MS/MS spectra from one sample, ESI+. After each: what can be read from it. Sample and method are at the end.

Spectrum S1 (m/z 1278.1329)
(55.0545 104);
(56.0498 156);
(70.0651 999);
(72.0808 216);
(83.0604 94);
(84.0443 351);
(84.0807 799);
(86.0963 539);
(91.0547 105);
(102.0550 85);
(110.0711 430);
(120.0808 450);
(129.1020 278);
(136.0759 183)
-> Fragments with one fitting formula: 136.0759 C8H10NO+, 129.1020 C6H13N2O+, 120.0808 C8H10N+, 110.0711 C5H8N3+, 102.0550 C4H8NO2+, 86.0963 C5H12N+, 84.0807 C5H10N+, 84.0443 C4H6NO+, 83.0604 C4H7N2+, 72.0808 C4H10N+, 70.0651 C4H8N+, 56.0498 C3H6N+, 55.0545 C4H7+. Possible markers: 136.0759 (tyrosine immonium), 120.0808 (phenylalanine immonium), 110.0711 (histidine immonium). tR 330 s.

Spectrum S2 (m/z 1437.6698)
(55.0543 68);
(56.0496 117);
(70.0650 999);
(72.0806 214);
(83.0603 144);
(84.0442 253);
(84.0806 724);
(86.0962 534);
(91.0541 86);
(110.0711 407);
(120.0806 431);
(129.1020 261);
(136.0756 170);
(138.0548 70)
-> Fragments with one fitting formula: 138.0548 C7H8NO2+, 136.0756 C8H10NO+, 129.1020 C6H13N2O+, 120.0806 C8H10N+, 110.0711 C5H8N3+, 91.0541 C7H7+, 86.0962 C5H12N+, 84.0806 C5H10N+, 84.0442 C4H6NO+, 83.0603 C4H7N2+, 72.0806 C4H10N+, 70.0650 C4H8N+, 56.0496 C3H6N+, 55.0543 C4H7+. Possible markers: 136.0756 (tyrosine immonium), 120.0806 (phenylalanine immonium), 110.0711 (histidine immonium). tR 333 s.

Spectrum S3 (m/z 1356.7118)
(56.0499 194) (C3H6N+);
(69.0700 81) (C5H9+);
(70.0650 999) (C4H8N+);
(72.0805 259) (C4H10N+);
(83.0605 133) (C4H7N2+);
(84.0442 372) (C4H6NO+);
(84.0807 950) (C5H10N+);
(86.0964 578) (C5H12N+);
(91.0623 126);
(110.0710 528) (C5H8N3+);
(115.0863 76) (C5H11N2O+);
(120.0806 452) (C8H10N+);
(129.1017 391) (C6H13N2O+);
(136.0759 156) (C8H10NO+)
-> Ion formula probably C60H99N15NaO19+. tR 333 s.

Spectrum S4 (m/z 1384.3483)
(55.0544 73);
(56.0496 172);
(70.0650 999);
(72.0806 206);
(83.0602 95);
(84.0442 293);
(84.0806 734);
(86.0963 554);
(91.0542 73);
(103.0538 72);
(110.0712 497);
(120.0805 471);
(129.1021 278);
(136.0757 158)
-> Fragments with one fitting formula: 136.0757 C8H10NO+, 129.1021 C6H13N2O+, 120.0805 C8H10N+, 110.0712 C5H8N3+, 103.0538 C8H7+, 91.0542 C7H7+, 86.0963 C5H12N+, 84.0806 C5H10N+, 84.0442 C4H6NO+, 83.0602 C4H7N2+, 72.0806 C4H10N+, 70.0650 C4H8N+, 56.0496 C3H6N+, 55.0544 C4H7+. Possible markers: 136.0757 (tyrosine immonium), 120.0805 (phenylalanine immonium), 110.0712 (histidine immonium). tR 332 s.

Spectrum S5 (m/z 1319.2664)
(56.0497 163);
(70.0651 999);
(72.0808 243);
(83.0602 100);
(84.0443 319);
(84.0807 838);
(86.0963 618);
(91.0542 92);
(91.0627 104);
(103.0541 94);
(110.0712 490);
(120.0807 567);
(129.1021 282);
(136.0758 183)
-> Fragments with one fitting formula: 136.0758 C8H10NO+, 129.1021 C6H13N2O+, 120.0807 C8H10N+, 110.0712 C5H8N3+, 103.0541 C8H7+, 91.0542 C7H7+, 86.0963 C5H12N+, 84.0807 C5H10N+, 84.0443 C4H6NO+, 83.0602 C4H7N2+, 72.0808 C4H10N+, 70.0651 C4H8N+, 56.0497 C3H6N+. Possible markers: 136.0758 (tyrosine immonium), 120.0807 (phenylalanine immonium), 110.0712 (histidine immonium). tR 335 s.

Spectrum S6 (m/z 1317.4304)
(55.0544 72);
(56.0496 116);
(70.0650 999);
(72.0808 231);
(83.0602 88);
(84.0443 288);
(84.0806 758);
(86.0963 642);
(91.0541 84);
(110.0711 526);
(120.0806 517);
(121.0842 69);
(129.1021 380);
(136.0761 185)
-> Fragments with one fitting formula: 129.1021 C6H13N2O+, 120.0806 C8H10N+, 110.0711 C5H8N3+, 91.0541 C7H7+, 86.0963 C5H12N+, 84.0806 C5H10N+, 84.0443 C4H6NO+, 83.0602 C4H7N2+, 72.0808 C4H10N+, 70.0650 C4H8N+, 56.0496 C3H6N+, 55.0544 C4H7+. Possible markers: 120.0806 (phenylalanine immonium), 110.0711 (histidine immonium), 86.0963 (leucine or isoleucine immonium). tR 330 s.

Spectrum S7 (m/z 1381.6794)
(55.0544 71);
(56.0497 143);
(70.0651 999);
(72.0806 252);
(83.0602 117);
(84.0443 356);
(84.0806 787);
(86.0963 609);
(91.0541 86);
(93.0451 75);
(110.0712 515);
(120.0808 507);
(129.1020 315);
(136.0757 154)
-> Fragments with one fitting formula: 136.0757 C8H10NO+, 129.1020 C6H13N2O+, 120.0808 C8H10N+, 110.0712 C5H8N3+, 93.0451 C5H5N2+, 91.0541 C7H7+, 86.0963 C5H12N+, 84.0806 C5H10N+, 84.0443 C4H6NO+, 83.0602 C4H7N2+, 72.0806 C4H10N+, 70.0651 C4H8N+, 56.0497 C3H6N+, 55.0544 C4H7+. Possible markers: 136.0757 (tyrosine immonium), 120.0808 (phenylalanine immonium), 110.0712 (histidine immonium). tR 332 s.

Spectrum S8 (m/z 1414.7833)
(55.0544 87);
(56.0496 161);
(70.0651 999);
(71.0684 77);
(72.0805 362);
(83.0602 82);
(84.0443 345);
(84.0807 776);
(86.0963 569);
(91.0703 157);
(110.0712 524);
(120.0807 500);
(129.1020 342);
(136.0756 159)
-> Fragments with one fitting formula: 136.0756 C8H10NO+, 129.1020 C6H13N2O+, 120.0807 C8H10N+, 110.0712 C5H8N3+, 86.0963 C5H12N+, 84.0807 C5H10N+, 84.0443 C4H6NO+, 83.0602 C4H7N2+, 72.0805 C4H10N+, 70.0651 C4H8N+, 56.0496 C3H6N+, 55.0544 C4H7+. Possible markers: 136.0756 (tyrosine immonium), 120.0807 (phenylalanine immonium), 110.0712 (histidine immonium). tR 334 s.

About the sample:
Species: Mus musculus
Acquired on: Q Exactive
Material: blood serum
Extract: 70% methanol
Title: BAAT knockout mouse metabolome
